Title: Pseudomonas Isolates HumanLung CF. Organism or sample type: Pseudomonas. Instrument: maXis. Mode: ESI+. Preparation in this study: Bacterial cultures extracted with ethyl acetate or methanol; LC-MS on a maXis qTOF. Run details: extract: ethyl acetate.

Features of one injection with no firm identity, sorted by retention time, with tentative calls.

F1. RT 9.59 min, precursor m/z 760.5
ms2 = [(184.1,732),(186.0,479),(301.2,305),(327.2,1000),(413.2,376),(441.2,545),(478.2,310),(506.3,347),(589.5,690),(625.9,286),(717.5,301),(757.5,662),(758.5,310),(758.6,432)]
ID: Ion formula probably C40H75NO10P+.

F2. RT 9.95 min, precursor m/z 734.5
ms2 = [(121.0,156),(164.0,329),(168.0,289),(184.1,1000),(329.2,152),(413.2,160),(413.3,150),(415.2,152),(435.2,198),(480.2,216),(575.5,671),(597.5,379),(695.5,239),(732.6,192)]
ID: Tentatively the lipid PS 32:1 (C38H72NO10P, [M+H]+).
